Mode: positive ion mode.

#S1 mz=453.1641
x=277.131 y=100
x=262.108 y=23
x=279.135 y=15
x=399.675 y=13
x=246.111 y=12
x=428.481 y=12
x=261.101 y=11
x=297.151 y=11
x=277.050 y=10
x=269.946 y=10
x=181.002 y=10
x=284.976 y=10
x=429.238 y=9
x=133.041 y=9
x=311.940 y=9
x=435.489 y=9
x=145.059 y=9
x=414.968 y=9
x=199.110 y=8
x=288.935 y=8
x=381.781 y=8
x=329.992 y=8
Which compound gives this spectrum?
Tentative composition C19H25N4O9+. A better scan would help confirm this. Eluted at 0.8 min.
Assigned peaks: 133.041: C7H5N2O+; 261.101: C17H13N2O+; 262.108: C14H16NO4+; 277.050: C17H9O4+

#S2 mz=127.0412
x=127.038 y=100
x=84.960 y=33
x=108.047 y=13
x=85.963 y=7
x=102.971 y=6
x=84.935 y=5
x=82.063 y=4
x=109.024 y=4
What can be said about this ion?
Reads as inorganic or metal-containing ion. Eluted at 0.7 min.

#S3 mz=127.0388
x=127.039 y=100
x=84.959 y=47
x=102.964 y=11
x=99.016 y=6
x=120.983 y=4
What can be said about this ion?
Composition C6H7O3+; not identified further. A better scan would help confirm this. Eluted at 0.6 min.

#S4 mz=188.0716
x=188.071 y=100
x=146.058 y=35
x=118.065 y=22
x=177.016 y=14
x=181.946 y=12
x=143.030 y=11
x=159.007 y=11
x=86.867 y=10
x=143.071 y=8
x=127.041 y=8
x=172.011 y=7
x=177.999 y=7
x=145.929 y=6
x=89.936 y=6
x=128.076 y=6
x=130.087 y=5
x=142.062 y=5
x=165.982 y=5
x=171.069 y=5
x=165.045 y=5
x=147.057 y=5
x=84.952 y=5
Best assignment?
Tentative composition C11H10NO2+. Eluted at 0.9 min.

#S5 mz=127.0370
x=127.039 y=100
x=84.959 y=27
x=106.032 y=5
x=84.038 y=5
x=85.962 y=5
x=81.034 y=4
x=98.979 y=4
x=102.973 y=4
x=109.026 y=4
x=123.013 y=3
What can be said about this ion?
Reads as inorganic or metal-containing ion. A better scan would help confirm this. Eluted at 0.9 min.

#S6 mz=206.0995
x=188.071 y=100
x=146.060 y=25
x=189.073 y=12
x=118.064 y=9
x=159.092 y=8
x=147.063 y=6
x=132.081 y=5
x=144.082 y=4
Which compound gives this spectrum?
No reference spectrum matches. No formula scored well. Fragments with one fitting formula: 132.081 C9H10N+, 118.064 C8H8N+. Eluted at 1.0 min.

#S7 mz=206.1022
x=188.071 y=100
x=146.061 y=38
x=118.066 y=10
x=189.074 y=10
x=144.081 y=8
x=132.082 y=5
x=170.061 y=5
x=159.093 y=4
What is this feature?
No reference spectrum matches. No formula scored well. Fragments with one fitting formula: 118.066 C8H8N+. Eluted at 1.0 min.

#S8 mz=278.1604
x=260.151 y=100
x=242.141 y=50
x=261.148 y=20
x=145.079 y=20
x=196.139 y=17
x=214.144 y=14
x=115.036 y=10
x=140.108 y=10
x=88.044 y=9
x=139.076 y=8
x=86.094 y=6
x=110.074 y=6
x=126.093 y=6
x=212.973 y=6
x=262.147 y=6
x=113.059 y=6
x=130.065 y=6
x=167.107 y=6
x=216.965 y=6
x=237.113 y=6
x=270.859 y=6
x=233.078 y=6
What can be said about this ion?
Composition C12H24NO6+; not identified further. A better scan would help confirm this. Eluted at 0.6 min.

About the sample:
Species: Homo sapiens
Instrument: impact
Sample metadata: extract: ethanol-water (9:1); clinical group: healthy; time: day 18; material: feces; method: C18 reverse phase, ESI positive, Maxis Impact HD
Study: Malawi Legume Study
